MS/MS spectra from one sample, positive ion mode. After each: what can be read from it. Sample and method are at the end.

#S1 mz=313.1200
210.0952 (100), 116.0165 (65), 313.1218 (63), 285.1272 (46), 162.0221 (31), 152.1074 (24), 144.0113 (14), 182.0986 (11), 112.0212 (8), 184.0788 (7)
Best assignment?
Candidate ion formulas, none certain: C14H21N2O4S+ (90% of fragment height). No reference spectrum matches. RT = 4.4 min

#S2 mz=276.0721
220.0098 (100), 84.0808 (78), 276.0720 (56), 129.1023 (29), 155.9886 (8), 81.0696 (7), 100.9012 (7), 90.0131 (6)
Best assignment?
Precursor loses C4H8 to 220.0098. By mass alone: 84.0808 C5H10N+. Formula: undetermined. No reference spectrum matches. RT = 3.0 min

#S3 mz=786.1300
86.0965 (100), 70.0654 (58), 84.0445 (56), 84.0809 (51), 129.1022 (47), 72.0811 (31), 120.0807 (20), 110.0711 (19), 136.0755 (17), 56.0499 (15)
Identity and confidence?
By mass alone: 136.0755 C8H10NO+, 129.1022 C6H13N2O+, 120.0807 C8H10N+, 110.0711 C5H8N3+, 86.0965 C5H12N+, 84.0809 C5H10N+, 84.0445 C4H6NO+, 72.0811 C4H10N+, 70.0654 C4H8N+, 56.0499 C3H6N+. Formula: undetermined. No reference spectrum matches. RT = 4.4 min

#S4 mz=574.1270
136.0616 (100, C5H6N5+), 97.0284 (19, C5H5O2+), 174.0382 (14, C4H6N4O4+•), 306.0813 (8), 159.0278 (3), 112.0504 (3), 307.0427 (2)
Which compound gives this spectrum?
Ion C19H25N7O12P+, likely [M+H]+ of C19H24N7O12P; structure open. RT = 0.4 min.
Ranked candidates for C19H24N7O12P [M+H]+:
- 0.25 Nc1ncnc2c1ncn2C1OC(CO)C(OP(=O)(O)OCC2OC(n3ccc(=O)[nH]c3=O)C(O)C2O)C1O
- 0.17 Uridylyladenosine, Nc1ncnc2c1ncn2C1OC(COP(=O)(O)OC2C(CO)OC(n3ccc(=O)[nH]c3=O)C2O)C(O)C1O
- 0.58 something else

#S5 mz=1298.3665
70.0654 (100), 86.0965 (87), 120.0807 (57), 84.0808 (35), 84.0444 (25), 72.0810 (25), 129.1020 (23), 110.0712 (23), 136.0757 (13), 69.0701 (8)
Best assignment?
By mass alone: 136.0757 C8H10NO+, 129.1020 C6H13N2O+, 120.0807 C8H10N+, 110.0712 C5H8N3+, 86.0965 C5H12N+, 84.0808 C5H10N+, 84.0444 C4H6NO+, 72.0810 C4H10N+, 70.0654 C4H8N+, 69.0701 C5H9+. Formula: undetermined. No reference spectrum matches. RT = 4.6 min

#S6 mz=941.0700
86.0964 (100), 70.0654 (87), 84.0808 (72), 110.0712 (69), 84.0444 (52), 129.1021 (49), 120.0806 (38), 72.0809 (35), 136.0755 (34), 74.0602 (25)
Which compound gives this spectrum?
By mass alone: 136.0755 C8H10NO+, 129.1021 C6H13N2O+, 120.0806 C8H10N+, 110.0712 C5H8N3+, 86.0964 C5H12N+, 84.0808 C5H10N+, 84.0444 C4H6NO+, 74.0602 C3H8NO+, 72.0809 C4H10N+, 70.0654 C4H8N+. Formula: undetermined. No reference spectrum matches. RT = 4.6 min

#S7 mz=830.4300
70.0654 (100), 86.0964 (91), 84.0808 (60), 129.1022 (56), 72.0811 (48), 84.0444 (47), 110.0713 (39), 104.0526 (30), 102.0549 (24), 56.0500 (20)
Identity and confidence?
By mass alone: 129.1022 C6H13N2O+, 110.0713 C5H8N3+, 102.0549 C4H8NO2+, 86.0964 C5H12N+, 84.0808 C5H10N+, 84.0444 C4H6NO+, 72.0811 C4H10N+, 70.0654 C4H8N+, 56.0500 C3H6N+. Formula: undetermined. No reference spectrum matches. RT = 3.8 min

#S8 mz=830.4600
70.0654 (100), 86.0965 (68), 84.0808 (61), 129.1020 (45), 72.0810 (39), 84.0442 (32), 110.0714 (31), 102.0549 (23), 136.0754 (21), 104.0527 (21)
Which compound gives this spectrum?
By mass alone: 136.0754 C8H10NO+, 129.1020 C6H13N2O+, 110.0714 C5H8N3+, 102.0549 C4H8NO2+, 86.0965 C5H12N+, 84.0808 C5H10N+, 84.0442 C4H6NO+, 72.0810 C4H10N+, 70.0654 C4H8N+. Formula: undetermined. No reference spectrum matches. RT = 3.8 min

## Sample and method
Source: Mus musculus
MS platform: Q Exactive
Preparation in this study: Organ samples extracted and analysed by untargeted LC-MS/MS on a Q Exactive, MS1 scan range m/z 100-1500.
Sex: female
Material: thymus
Title: ABX 3D Mouse Plates 22-28
Keywords: 3DMouse
